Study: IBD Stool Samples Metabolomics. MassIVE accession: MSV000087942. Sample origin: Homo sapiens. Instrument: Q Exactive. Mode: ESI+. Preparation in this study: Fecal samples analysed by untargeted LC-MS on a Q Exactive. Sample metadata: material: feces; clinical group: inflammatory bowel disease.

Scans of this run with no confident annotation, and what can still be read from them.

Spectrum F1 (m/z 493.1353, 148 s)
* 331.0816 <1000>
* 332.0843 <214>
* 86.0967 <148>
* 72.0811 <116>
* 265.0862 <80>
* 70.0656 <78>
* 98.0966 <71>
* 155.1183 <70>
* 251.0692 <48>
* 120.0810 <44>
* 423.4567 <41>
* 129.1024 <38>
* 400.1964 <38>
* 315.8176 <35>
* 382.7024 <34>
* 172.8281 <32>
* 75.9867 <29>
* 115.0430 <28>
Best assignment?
Mass differences fit C6H10O5 to 331.0816. Fragments with one fitting formula: 155.1183 C8H15N2O+, 98.0966 C6H12N+, 86.0967 C5H12N+, 72.0811 C4H10N+, 70.0656 C4H8N+.

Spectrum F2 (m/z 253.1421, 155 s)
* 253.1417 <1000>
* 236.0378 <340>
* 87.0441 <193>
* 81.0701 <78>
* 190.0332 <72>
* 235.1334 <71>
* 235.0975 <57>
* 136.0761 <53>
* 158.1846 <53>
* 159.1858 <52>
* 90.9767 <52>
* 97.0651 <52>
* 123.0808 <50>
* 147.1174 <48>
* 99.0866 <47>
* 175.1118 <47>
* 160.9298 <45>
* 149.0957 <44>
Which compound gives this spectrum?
Fragments with one fitting formula: 147.1174 C11H15+, 123.0808 C8H11O+, 97.0651 C6H9O+, 87.0441 C4H7O2+, 81.0701 C6H9+.

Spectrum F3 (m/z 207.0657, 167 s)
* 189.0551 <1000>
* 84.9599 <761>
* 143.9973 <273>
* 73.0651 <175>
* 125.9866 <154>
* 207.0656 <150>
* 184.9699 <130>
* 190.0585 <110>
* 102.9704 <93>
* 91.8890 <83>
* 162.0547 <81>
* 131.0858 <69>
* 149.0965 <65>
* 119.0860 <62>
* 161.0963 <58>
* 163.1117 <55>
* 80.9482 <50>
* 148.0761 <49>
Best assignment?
Tentative composition C11H11O4+. A better scan would help confirm this. Much of the strong signal is not assigned to this ion.

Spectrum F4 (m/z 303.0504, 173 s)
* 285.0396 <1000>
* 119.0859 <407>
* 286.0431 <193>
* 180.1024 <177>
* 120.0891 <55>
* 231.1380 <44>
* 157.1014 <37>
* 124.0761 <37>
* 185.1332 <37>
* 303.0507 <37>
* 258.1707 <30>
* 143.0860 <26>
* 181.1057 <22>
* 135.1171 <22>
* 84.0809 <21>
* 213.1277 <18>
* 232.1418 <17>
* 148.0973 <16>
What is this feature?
Tentative composition C15H11O7+. Estimated probability 0.71.
Annotated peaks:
285.0396 C15H9O6+ loss of H2O
303.0507 precursor

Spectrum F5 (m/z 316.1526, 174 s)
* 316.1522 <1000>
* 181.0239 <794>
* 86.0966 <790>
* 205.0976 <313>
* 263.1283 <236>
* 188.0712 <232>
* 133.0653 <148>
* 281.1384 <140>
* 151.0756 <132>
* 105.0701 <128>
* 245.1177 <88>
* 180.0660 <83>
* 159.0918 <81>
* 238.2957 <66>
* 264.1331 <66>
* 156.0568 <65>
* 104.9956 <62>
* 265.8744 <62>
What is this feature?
The ion is C16H23NNaO4+. Likely class: Phenols. This ion alone may not settle the call. Estimated probability 0.96.
Annotated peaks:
86.0966 C5H12N+
104.9956 C4H2NaO2+
105.0701 C8H9+
133.0653 C9H9O+
151.0756 C9H11O2+
180.0660 C9H10NO3+
188.0712 C11H10NO2+
245.1177 C15H17O3+ loss of CH6NNaO
263.1283 C15H19O4+ loss of CH4NNa
316.1522 precursor

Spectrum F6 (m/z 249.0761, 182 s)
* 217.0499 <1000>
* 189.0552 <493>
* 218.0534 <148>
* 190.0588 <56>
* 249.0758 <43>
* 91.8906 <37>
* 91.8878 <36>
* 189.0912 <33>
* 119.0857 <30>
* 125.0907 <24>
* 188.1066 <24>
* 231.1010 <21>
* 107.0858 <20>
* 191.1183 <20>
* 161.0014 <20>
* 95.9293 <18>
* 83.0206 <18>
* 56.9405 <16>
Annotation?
Ion C13H13O5+, likely [M+H]+ of C13H12O5; structure open. Estimated probability 0.73.
Annotated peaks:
189.0552 C11H9O3+ loss of C2H4O2
217.0499 C12H9O4+ loss of CH4O
249.0758 precursor

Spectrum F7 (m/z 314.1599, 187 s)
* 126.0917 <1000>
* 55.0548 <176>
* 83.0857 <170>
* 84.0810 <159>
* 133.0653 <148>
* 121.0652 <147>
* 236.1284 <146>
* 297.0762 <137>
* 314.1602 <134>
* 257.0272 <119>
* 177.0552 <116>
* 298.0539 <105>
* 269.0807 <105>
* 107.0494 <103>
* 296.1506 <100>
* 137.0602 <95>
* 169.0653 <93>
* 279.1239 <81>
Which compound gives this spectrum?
Tentative composition C15H24NO6+. Estimated probability 0.55.
Annotated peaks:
55.0548 C4H7+
83.0857 C6H11+
84.0810 C5H10N+
107.0494 C7H7O+
121.0652 C8H9O+
126.0917 C7H12NO+
133.0653 C9H9O+
137.0602 C8H9O2+
169.0653 C12H9O+
236.1284 C13H18NO3+ loss of C2H6O3
279.1239 C15H19O5+ loss of H2O + NH3
296.1506 C15H22NO5+ loss of H2O
314.1602 precursor

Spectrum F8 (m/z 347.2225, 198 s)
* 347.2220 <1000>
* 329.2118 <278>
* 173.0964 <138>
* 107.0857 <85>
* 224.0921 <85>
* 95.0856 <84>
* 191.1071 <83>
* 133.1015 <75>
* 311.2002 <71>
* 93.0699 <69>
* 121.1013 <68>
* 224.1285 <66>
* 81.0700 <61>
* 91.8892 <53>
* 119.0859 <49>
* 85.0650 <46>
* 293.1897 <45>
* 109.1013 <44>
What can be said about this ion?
Ion C21H31O4+, likely [M+H]+ of C21H30O4; structure open. Estimated probability 0.82.
Possible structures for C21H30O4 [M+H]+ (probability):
CC(=O)C1CCC2C3=CC(=O)C4CC(O)C(O)CC4(C)C3CCC12C (0.45)
CC(=O)C1CCC2C3=CC(=O)C4CC(O)CCC4(C)C3C(O)CC12C (0.08)
something else (0.47)
Annotated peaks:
81.0700 C6H9+
85.0650 C5H9O+
93.0699 C7H9+
95.0856 C7H11+
107.0857 C8H11+
109.1013 C8H13+
119.0859 C9H11+
121.1013 C9H13+
133.1015 C10H13+
173.0964 C12H13O+
191.1071 C12H15O2+
293.1897 C21H25O+ loss of 3 H2O
311.2002 C21H27O2+ loss of 2 H2O
329.2118 C21H29O3+ loss of H2O
347.2220 precursor

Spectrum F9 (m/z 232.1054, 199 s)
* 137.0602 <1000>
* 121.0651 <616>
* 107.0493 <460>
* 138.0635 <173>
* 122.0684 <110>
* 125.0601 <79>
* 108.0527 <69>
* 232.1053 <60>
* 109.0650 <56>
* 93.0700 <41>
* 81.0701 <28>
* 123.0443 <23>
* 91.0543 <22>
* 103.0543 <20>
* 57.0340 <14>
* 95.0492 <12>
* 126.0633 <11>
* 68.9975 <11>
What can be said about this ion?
[M+H]+ of C14H14O3: Dihydroresveratrol, Oc1ccc(CCc2cc(O)cc(O)c2)cc1. Likely class: Stilbenes. What was isolated is the M+1 isotope of that ion. Estimated probability 0.91.

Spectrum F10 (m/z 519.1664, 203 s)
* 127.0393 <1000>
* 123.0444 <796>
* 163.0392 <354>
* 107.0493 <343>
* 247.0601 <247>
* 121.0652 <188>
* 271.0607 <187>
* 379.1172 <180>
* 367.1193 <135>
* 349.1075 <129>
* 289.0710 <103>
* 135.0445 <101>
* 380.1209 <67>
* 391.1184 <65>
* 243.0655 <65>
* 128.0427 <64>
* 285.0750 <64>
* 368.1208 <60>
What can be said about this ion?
Fragments with one fitting formula: 127.0393 C6H7O3+, 123.0444 C7H7O2+, 121.0652 C8H9O+, 107.0493 C7H7O+. Candidate ion formulas, none certain: C30H23N4O5+, score 0.09.

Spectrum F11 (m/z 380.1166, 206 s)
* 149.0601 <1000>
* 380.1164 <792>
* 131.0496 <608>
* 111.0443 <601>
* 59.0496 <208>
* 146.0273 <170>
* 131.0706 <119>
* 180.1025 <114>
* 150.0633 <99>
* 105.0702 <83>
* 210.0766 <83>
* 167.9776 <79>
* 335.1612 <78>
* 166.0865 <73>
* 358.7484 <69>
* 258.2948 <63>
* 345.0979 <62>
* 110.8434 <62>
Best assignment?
Tentative composition C18H22NO6S+. Estimated probability 0.76.
Annotated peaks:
59.0496 C3H7O+
105.0702 C8H9+
111.0443 C6H7O2+
131.0496 C9H7O+
131.0706 C6H11O3+
146.0273 C5H8NO2S+
149.0601 C9H9O2+
166.0865 C9H12NO2+
180.1025 C10H14NO2+
210.0766 C10H12NO4+
380.1164 precursor

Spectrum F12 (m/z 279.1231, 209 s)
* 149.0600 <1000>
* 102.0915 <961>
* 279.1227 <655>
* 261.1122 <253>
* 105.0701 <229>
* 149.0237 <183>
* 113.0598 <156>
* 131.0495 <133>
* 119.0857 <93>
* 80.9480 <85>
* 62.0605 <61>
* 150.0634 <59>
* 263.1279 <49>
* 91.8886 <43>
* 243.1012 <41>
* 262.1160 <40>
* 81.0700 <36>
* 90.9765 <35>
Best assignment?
Ion C15H19O5+, likely [M+H]+ of C15H18O5; structure open. Estimated probability 0.85.
Possible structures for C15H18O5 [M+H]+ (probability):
CC(CC(=O)CC(C)c1ccc(C(=O)O)cc1)C(=O)O (in silico) (0.15)
something else (0.85)
Annotated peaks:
105.0701 C8H9+
113.0598 C6H9O2+
119.0857 C9H11+
131.0495 C9H7O+
149.0237 C8H5O3+
149.0600 C9H9O2+
243.1012 C15H15O3+ loss of 2 H2O
261.1122 C15H17O4+ loss of H2O
279.1227 precursor

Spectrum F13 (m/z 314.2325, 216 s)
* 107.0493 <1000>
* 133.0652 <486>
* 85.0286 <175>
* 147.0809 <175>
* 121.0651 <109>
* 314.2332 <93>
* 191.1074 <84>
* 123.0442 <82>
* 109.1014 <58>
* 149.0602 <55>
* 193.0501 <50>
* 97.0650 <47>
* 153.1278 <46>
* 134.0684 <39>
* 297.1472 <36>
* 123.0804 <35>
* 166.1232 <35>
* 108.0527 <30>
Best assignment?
The ion is C17H32NO4+. A better scan would help confirm this. Estimated probability 0.97.
Annotated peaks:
85.0286 C4H5O2+
97.0650 C6H9O+
107.0493 C7H7O+
109.1014 C8H13+
121.0651 C8H9O+
123.0442 C7H7O2+
133.0652 C9H9O+
147.0809 C10H11O+
149.0602 C9H9O2+
153.1278 C10H17O+
314.2332 precursor

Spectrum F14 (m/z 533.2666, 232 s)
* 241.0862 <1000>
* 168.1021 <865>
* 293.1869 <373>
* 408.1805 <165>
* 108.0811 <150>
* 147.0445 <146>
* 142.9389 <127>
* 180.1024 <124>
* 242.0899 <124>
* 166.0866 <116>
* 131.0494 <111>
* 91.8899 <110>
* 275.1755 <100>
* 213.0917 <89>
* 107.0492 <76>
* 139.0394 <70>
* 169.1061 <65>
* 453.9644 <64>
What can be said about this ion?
Fragments with one fitting formula: 166.0866 C9H12NO2+, 139.0394 C7H7O3+, 108.0811 C7H10N+, 107.0492 C7H7O+.

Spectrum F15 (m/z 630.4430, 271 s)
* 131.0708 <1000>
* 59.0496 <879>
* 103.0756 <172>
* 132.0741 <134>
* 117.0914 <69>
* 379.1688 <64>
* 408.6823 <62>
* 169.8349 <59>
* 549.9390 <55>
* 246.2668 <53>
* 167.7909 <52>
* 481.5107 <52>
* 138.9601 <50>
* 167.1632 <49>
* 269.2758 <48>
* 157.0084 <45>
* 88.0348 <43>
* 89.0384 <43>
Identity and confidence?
Fragments with one fitting formula: 131.0708 C6H11O3+, 117.0914 C6H13O2+, 103.0756 C5H11O2+, 59.0496 C3H7O+. Candidate ion formulas, none certain: C30H64NO12+, score 0.33.

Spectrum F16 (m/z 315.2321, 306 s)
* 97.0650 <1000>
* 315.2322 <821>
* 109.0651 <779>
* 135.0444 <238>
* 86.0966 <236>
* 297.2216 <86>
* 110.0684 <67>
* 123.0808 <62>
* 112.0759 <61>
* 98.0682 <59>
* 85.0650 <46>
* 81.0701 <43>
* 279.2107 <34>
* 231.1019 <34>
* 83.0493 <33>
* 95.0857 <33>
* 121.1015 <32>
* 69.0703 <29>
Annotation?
Fragments with one fitting formula: 123.0808 C8H11O+, 112.0759 C6H10NO+, 109.0651 C7H9O+, 97.0650 C6H9O+, 86.0966 C5H12N+. Possible markers: 86.0966 (leucine or isoleucine immonium).

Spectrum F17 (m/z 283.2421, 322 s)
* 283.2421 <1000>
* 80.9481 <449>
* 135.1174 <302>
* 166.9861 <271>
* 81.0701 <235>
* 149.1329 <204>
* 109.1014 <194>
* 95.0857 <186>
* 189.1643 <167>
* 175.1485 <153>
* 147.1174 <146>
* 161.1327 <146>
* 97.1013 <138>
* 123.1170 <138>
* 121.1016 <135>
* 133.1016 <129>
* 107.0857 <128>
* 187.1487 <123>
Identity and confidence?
The ion is C21H31+. May be an in-source fragment. Estimated probability 0.94.
Annotated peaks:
81.0701 C6H9+
95.0857 C7H11+
97.1013 C7H13+
107.0857 C8H11+
109.1014 C8H13+
121.1016 C9H13+
123.1170 C9H15+
133.1016 C10H13+
135.1174 C10H15+
147.1174 C11H15+
149.1329 C11H17+
161.1327 C12H17+
175.1485 C13H19+
187.1487 C14H19+ loss of C7H12
189.1643 C14H21+ loss of C7H10
283.2421 precursor

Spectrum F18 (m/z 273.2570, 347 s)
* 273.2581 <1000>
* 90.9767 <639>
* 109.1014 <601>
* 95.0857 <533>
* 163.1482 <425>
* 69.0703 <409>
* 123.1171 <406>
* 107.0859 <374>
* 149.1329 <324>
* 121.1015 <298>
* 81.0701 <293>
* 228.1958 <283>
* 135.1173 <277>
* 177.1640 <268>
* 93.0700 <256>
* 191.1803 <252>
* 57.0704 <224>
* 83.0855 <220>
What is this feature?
The ion is C20H33+. Estimated probability 1.00.
Annotated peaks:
57.0704 C4H9+
69.0703 C5H9+
81.0701 C6H9+
83.0855 C6H11+
93.0700 C7H9+
95.0857 C7H11+
107.0859 C8H11+
109.1014 C8H13+
121.1015 C9H13+
123.1171 C9H15+
135.1173 C10H15+
149.1329 C11H17+
163.1482 C12H19+
177.1640 C13H21+ loss of C7H12
191.1803 C14H23+ loss of C6H10
273.2581 precursor

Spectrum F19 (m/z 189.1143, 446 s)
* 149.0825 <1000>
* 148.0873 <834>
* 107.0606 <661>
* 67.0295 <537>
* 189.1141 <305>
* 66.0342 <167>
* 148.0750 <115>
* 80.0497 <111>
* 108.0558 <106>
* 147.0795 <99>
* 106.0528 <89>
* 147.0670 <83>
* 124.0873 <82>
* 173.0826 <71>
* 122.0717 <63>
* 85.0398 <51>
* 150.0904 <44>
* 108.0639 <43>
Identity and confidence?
Tentative composition C10H13N4+. Estimated probability 0.69.
Annotated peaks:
66.0342 C4H4N+
67.0295 C3H3N2+
80.0497 C5H6N+
107.0606 C6H7N2+ loss of C4H6N2
108.0558 C5H6N3+ loss of C5H7N
122.0717 C6H8N3+ loss of C4H5N
124.0873 C6H10N3+ loss of C4H3N
147.0670 C7H7N4+ loss of C3H6
148.0750 C7H8N4+•
148.0873 C8H10N3+ loss of C2H3N
149.0825 C7H9N4+ loss of C3H4
173.0826 C9H9N4+ loss of CH4
189.1141 precursor

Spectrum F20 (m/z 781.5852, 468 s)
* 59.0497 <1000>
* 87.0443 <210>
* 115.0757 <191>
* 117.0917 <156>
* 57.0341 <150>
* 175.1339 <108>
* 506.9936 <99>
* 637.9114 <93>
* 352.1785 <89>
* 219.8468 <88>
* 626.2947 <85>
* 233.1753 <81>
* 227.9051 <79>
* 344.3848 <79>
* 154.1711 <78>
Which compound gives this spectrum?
Fragments with one fitting formula: 117.0917 C6H13O2+, 115.0757 C6H11O2+, 87.0443 C4H7O2+, 59.0497 C3H7O+, 57.0341 C3H5O+.

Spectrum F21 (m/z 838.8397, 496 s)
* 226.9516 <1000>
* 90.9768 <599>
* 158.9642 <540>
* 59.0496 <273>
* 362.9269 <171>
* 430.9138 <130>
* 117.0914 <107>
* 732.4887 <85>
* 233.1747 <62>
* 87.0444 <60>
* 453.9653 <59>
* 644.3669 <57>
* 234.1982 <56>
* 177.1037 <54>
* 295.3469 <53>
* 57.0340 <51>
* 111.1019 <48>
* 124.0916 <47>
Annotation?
Fragments with one fitting formula: 117.0914 C6H13O2+, 87.0444 C4H7O2+, 59.0496 C3H7O+, 57.0340 C3H5O+.
